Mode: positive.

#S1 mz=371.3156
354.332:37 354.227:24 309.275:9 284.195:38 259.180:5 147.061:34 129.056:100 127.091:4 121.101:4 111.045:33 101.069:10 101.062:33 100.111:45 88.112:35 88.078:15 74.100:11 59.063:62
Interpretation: Composition C22H43O4+; not identified further. A better scan would help confirm this. tR 206 s.

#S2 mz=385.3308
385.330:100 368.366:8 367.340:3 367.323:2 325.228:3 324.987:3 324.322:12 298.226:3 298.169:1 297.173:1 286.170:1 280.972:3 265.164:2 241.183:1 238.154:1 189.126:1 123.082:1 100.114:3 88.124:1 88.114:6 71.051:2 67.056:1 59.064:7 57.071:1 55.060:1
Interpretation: Best ion formula, uncertain: C23H45O4+. Another ion of the same compound would help confirm this. tR 206 s.

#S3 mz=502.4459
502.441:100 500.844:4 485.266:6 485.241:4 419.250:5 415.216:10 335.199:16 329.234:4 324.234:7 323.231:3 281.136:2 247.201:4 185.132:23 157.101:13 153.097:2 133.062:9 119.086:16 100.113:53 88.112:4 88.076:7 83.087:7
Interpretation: Low-mass fragments fit 157.101 C12H13+, 119.086 C9H11+, 88.112 C5H14N+, 88.076 C4H10NO+, 83.087 C6H11+. tR 207 s.

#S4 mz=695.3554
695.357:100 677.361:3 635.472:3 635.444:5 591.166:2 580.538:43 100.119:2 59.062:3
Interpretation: Best ion formula, uncertain: C35H57N2O8P2+. Another ion of the same compound would help confirm this. tR 207 s.

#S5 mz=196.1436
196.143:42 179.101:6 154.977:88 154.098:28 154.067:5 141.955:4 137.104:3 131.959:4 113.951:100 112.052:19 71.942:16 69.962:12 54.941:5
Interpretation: Best ion formula, uncertain: C10H18N3O+. Another ion of the same compound would help confirm this. Much of the strong signal is not assigned to this ion. tR 208 s.

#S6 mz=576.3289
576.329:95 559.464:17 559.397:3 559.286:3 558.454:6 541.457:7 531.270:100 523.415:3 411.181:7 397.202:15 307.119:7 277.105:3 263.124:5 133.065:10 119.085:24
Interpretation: Precursor loses C2H7N to 531.270. Low-mass fragments fit 119.085 C9H11+. tR 209 s.

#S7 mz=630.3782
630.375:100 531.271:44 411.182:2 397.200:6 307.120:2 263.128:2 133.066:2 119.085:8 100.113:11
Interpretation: Tentative formulas, best first: C39H52NO6+, score 0.18. Low-mass fragments fit 119.085 C9H11+, 100.113 C6H14N+. tR 209 s.

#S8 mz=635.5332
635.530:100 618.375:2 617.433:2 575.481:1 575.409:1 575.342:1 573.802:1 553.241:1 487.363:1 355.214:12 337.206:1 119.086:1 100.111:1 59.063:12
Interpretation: Low-mass fragments fit 119.086 C9H11+, 100.111 C6H14N+. tR 210 s.

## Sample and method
Organism: Homo sapiens
Material: plasma
Treatment: rest
Clinical group: scleroderma, low risk of PAH
Method: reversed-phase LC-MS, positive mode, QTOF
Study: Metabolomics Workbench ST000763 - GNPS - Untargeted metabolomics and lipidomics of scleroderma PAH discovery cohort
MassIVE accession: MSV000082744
